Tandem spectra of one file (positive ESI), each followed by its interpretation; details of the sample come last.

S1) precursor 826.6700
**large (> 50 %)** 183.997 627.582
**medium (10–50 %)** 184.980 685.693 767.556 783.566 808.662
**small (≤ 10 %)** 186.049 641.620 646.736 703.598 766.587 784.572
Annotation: Tentative composition C48H92NO9+. Elutes at 53.0 min.

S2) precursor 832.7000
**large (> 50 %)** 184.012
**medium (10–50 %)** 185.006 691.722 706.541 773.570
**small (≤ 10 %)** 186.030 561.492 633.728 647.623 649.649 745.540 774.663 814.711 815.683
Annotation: Tentative composition C48H97NO7P+. What was isolated is the M+2 isotope of that ion. Elutes at 63.5 min.

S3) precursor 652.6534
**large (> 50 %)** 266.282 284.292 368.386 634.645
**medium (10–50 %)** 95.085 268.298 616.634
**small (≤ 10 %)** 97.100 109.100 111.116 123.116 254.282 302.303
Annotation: A weak lead: Cer 42:0;O2, C42H85NO3, [M+H]+. Elutes at 61.5 min.
Annotated peaks: 95.085 C7H11+; 97.100 C7H13+; 109.100 C8H13+; 123.116 C9H15+; 254.282 C17H36N+; 266.282 C18H36N+; 268.298 C18H38N+; 284.292 C18H38NO+; 302.303 C18H40NO2+; 368.386 C24H50NO+; 616.634 C42H82NO+; 634.645 C42H84NO2+

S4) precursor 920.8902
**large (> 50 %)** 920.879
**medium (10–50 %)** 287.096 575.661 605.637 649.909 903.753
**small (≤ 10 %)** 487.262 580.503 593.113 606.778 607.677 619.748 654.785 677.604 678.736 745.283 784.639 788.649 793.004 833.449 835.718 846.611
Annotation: Tentative composition C59H118NO5+. This scan alone may not settle the call. Elutes at 74.6 min.

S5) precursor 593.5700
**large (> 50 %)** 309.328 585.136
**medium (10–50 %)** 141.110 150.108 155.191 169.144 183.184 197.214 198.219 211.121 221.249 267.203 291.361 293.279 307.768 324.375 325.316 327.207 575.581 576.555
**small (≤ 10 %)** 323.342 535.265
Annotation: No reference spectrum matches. Formula: undetermined. Elutes at 72.8 min.

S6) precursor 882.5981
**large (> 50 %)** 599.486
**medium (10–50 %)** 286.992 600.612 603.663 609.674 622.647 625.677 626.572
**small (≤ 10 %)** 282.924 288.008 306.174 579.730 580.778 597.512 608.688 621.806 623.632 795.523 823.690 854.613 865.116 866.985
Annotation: Tentative composition C45H89NO13P+. Another ion of the same compound would help confirm this. Elutes at 81.4 min.

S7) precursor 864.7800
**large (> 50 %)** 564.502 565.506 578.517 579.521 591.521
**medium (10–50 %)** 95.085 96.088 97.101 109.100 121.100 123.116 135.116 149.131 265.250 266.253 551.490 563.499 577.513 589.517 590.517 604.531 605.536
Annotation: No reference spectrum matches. Formula: undetermined. Small ions: 149.131 C11H17+, 135.116 C10H15+, 123.116 C9H15+, 121.100 C9H13+, 109.100 C8H13+, 97.101 C7H13+, 95.085 C7H11+. Elutes at 68.3 min.

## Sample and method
Organism: Homo sapiens
Mass spectrometer: LTQ Orbitrap Velos
Preparation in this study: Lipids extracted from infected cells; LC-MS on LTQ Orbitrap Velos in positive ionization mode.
This injection: method: lipidomics, positive ionization, LTQ Orbitrap Velos; strain: 2B4; material: cells; dose: MOI 5; treatment: icSARS-CoV delta ORF6 mutant infection; time: 72 h post-infection
Study: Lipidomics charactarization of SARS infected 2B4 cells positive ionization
Tags: proteomics
